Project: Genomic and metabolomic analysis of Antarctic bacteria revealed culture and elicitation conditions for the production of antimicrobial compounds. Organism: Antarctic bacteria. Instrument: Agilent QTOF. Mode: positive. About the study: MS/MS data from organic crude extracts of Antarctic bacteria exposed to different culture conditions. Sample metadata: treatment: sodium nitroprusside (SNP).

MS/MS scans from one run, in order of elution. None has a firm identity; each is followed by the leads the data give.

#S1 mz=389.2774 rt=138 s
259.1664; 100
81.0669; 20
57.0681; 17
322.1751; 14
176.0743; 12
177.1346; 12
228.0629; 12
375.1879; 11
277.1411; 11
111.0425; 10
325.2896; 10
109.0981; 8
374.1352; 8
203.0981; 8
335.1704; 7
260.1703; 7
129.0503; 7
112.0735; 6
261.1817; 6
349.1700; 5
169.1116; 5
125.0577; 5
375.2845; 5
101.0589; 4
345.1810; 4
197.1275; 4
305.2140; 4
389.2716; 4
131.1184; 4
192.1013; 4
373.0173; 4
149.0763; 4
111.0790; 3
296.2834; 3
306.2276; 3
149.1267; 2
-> Tentative composition C23H37N2O3+. Confidence 0.57.

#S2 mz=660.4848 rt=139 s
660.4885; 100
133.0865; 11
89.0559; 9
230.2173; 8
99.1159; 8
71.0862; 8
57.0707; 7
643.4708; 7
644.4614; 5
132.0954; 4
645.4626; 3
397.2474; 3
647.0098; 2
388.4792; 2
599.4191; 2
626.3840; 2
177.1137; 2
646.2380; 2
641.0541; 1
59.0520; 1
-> Fragments: 133.0865 C6H13O3+, 99.1159 C7H15+, 71.0862 C5H11+, 57.0707 C4H9+. Tentative composition C32H70NO12+.

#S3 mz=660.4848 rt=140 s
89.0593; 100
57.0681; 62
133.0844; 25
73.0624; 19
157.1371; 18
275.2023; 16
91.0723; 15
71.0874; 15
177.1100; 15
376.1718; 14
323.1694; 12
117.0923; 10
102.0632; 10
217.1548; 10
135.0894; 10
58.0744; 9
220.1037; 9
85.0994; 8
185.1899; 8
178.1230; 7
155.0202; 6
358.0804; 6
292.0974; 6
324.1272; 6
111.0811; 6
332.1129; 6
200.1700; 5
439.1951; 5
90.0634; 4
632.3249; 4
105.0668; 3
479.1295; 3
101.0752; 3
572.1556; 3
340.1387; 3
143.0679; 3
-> Tentative composition C32H70NO12+. Confidence 0.58.
Ranked candidates for C32H66O12 [M+NH4]+: CCCCCCCCCCOCCOCCOCCOCCOCCOCCOCCOCCOCCOCCOCCO (0.38); something else (0.62)

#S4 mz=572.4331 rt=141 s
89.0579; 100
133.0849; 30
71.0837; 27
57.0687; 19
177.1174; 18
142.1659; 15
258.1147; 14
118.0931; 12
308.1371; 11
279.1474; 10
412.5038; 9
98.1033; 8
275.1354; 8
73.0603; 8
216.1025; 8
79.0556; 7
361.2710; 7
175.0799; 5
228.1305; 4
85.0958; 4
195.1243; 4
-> Tentatively CCCCCCCCCCOCCOCCOCCOCCOCCOCCOCCOCCOCCO or a related isomer (C28H58O10, [M+NH4]+). Confidence 0.56.
Ranked candidates for C28H58O10 [M+NH4]+: CCCCCCCCCCOCCOCCOCCOCCOCCOCCOCCOCCOCCO (0.56); something else (0.44)

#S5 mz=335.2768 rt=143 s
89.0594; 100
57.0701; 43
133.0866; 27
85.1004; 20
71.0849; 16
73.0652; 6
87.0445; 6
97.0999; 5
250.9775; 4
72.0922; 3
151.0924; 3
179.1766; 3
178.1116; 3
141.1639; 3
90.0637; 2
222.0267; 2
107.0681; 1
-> Tentatively 2-[2-[2-(2-decoxyethoxy)ethoxy]ethoxy]ethanol, CCCCCCCCCCOCCOCCOCCOCCO or a related isomer (C18H38O5, [M+H]+). Confidence 0.68.
Ranked candidates for C18H38O5 [M+H]+: 2-[2-[2-(2-decoxyethoxy)ethoxy]ethoxy]ethanol, CCCCCCCCCCOCCOCCOCCOCCO (0.68); something else (0.32)

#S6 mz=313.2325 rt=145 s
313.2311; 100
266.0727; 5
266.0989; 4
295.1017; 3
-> Ion formula C16H34NaO4+; adduct and structure open. This ion alone may not settle the call.

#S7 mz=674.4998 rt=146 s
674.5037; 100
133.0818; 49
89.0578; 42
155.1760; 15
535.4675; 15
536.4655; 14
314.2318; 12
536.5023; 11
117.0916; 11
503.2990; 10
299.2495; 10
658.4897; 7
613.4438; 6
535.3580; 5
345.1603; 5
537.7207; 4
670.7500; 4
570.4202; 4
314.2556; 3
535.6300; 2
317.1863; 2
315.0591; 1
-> Ion formula C33H72NO12+; adduct and structure open. A better scan would help confirm this.

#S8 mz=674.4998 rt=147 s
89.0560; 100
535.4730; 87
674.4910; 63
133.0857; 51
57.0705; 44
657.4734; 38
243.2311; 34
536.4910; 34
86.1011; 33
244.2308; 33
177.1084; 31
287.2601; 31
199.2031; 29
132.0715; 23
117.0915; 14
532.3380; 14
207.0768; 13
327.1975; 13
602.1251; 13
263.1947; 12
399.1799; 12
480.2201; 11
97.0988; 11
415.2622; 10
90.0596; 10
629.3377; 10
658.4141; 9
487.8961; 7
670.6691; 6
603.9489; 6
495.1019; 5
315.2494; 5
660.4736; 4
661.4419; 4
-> Neutral losses: NH3 to 657.4734. Fragments with one fitting formula: 57.0705 C4H9+. No confident formula. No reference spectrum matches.

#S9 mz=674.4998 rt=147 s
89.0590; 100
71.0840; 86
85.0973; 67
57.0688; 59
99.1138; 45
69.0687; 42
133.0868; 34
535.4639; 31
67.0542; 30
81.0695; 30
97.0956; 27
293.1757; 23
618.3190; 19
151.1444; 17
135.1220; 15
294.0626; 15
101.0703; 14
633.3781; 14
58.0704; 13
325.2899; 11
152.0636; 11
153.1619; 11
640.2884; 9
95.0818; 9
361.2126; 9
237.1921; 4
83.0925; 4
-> Tentatively CCCCCCCCCCCOCCOCCOCCOCCOCCOCCOCCOCCOCCOCCOCCO or a related isomer (C33H68O12, [M+NH4]+). A better scan would help confirm this. Confidence 0.51.
Ranked candidates for C33H68O12 [M+NH4]+: CCCCCCCCCCCOCCOCCOCCOCCOCCOCCOCCOCCOCCOCCOCCO (0.36); something else (0.64)

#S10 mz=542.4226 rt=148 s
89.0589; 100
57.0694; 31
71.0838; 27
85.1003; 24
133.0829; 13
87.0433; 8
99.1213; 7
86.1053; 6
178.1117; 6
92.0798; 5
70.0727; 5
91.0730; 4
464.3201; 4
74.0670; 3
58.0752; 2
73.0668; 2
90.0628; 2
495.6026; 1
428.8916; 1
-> Assigned ions: 89.0589 C4H9O2+, 85.1003 C6H13+, 71.0838 C5H11+, 57.0694 C4H9+. Tentatively CCCCCCCCCCCOCCOCCOCCOCCOCCOCCOCCOCCO or a related isomer (C27H56O9, [M+NH4]+). Class: Organooxygen compounds. Confidence 0.58.
Ranked candidates for C27H56O9 [M+NH4]+: CCCCCCCCCCCOCCOCCOCCOCCOCCOCCOCCOCCO (0.58); something else (0.42)

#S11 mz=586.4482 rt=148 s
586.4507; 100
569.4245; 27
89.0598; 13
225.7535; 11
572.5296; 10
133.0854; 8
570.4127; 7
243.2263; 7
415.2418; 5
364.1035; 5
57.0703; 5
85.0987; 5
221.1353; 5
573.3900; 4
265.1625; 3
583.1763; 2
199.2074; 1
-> Neutral losses: NH3 to 569.4245. Tentative composition C29H64NO10+. A better scan would help confirm this.

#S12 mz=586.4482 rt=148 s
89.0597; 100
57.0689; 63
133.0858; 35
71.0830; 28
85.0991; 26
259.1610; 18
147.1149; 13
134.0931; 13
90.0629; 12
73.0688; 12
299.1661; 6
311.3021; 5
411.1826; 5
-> Peaks explained: 89.0597 C4H9O2+, 57.0689 C4H9+. Tentatively CCCCCCCCCCCOCCOCCOCCOCCOCCOCCOCCOCCOCCO or a related isomer (C29H60O10, [M+NH4]+). Confidence 0.50.
Ranked candidates for C29H60O10 [M+NH4]+: CCCCCCCCCCCOCCOCCOCCOCCOCCOCCOCCOCCOCCO (0.50); something else (0.50)

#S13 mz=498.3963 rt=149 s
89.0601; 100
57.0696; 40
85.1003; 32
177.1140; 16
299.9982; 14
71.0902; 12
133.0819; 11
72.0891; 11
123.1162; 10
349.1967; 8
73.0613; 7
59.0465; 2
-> Main product ions: 89.0601 C4H9O2+, 85.1003 C6H13+, 57.0696 C4H9+. Tentatively CCCCCCCCCCCOCCOCCOCCOCCOCCOCCOCCO or a related isomer (C25H52O8, [M+NH4]+). Class: Organooxygen compounds. Confidence 0.51.
Ranked candidates for C25H52O8 [M+NH4]+: CCCCCCCCCCOCC(C)OCCOCCOCCOCCOCCOCCO (0.30); CCCCCCCCCCCOCCOCCOCCOCCOCCOCCOCCO (0.12); something else (0.58)

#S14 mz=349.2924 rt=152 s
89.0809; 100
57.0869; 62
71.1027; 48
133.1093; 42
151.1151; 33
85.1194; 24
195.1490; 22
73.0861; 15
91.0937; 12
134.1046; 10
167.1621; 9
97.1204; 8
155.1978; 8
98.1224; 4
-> Ion formula C19H41O5+; adduct and structure open. A better scan would help confirm this. Some main peaks are unassigned, so the spectrum may be mixed.

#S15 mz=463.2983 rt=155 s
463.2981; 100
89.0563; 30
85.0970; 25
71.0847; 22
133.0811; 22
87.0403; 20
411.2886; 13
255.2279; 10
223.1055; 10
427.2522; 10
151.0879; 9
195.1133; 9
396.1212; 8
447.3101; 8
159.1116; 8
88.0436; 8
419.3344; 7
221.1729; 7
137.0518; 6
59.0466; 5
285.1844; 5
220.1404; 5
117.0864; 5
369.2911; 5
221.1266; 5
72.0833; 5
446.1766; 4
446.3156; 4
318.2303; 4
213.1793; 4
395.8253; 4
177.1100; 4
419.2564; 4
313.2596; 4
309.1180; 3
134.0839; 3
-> Tentative composition C25H44NaO6+. A better scan would help confirm this.
